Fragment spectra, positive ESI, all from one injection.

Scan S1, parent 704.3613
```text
120.0801  65
136.0755  23 [C8H10NO+]
165.1007  34
173.0907  21 [C7H13N2O3+]
200.1393  83 [C9H18N3O2+]
201.0857  77 [C8H13N2O4+]
228.1324  63
229.1534  100 [C11H21N2O3+]
276.1335  59 [C14H18N3O3+]
348.1546  33
357.1754  25
472.2044  59
476.2144  27
571.2747  27 [C29H39N4O8+]
```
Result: C33H50N7O10+; most likely C33H49N7O10 as [M+H]+. No structure assigned. Eluted at 206 s.

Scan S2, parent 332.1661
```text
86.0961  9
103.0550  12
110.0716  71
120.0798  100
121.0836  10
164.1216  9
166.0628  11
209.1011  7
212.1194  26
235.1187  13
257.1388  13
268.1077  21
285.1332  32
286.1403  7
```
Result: By mass alone: 86.0961 C5H12N+. No formula scored well. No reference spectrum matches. Eluted at 207 s.

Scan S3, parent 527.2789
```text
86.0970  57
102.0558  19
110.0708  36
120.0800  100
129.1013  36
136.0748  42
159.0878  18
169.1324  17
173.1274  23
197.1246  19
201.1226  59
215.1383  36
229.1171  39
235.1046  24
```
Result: By mass alone: 110.0708 C5H8N3+. No formula scored well. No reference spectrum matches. Eluted at 213 s.

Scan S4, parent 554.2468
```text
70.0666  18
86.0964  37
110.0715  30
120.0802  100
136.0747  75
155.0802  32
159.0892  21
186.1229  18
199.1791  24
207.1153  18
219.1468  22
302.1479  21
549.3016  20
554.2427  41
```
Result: By mass alone: 86.0964 C5H12N+. No formula scored well. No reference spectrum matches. Eluted at 219 s.

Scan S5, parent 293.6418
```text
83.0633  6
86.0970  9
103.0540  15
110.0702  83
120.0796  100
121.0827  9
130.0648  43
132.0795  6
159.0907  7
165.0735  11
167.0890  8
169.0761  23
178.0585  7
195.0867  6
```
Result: No formula scored well. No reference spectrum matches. Eluted at 220 s.

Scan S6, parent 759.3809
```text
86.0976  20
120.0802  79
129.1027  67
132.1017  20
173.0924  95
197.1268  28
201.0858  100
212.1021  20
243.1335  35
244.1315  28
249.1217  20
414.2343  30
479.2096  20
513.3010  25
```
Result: By mass alone: 132.1017 C6H14NO2+. No formula scored well. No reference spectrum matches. Eluted at 230 s.

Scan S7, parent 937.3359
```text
299.1388  70 [C17H19N2O3+]
300.1414  15
301.1417  2
412.2867  4
413.2902  2
430.2977  2
457.1612  2
475.1702  100 [C23H27N2O9+]
476.1756  23
477.1735  4
585.2702  3
761.3015  2
762.3071  2
937.3313  2 [C45H53N4O18+ (precursor)]
```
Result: Tentatively Bilirubin diglucuronide, C=CC1=C(C)C(=Cc2[nH]c(Cc3[nH]c(C=C4NC(=O)C(C)=C4C=C)c(C)c3CCC(=O)OC3OC(C(=O)O)C(O)C(O)C3O)c(CCC(=O)OC3OC(C(=O)O)C(O)C(O)C3O)c2C)NC1=O or a related isomer (C45H52N4O18, [M+H]+). Likely class: Tetrapyrroles and derivatives. Eluted at 286 s.
Candidates for C45H52N4O18 [M+H]+, with the chance of each: Bilirubin diglucuronide, C=CC1=C(C)C(=Cc2[nH]c(Cc3[nH]c(C=C4NC(=O)C(C)=C4C=C)c(C)c3CCC(=O)OC3OC(C(=O)O)C(O)C(O)C3O)c(CCC(=O)OC3OC(C(=O)O)C(O)C(O)C3O)c2C)NC1=O 0.30; C=CC1=C(C)C(OC(=O)C2OC(O)C(O)C(O)C2O)=NC1=Cc1[nH]c(Cc2[nH]c(C=C3N=C(OC(=O)C4OC(O)C(O)C(O)C4O)C(C=C)=C3C)c(C)c2CCC(=O)O)c(CCC(=O)O)c1C 0.04; not listed 0.66

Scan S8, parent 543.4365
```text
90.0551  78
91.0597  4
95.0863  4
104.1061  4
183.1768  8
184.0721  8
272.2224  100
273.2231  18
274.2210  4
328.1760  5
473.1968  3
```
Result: The ion is C30H59N2O6+. Eluted at 384 s.

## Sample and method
Organism: Mus musculus
MS platform: impact
Study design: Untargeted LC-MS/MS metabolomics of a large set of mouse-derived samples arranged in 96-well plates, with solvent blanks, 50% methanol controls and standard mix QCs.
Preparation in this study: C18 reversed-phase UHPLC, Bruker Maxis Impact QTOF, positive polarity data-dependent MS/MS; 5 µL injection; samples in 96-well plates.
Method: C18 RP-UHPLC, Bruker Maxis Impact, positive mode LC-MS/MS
Keywords: GNPS, Metabolomics, mus musculus
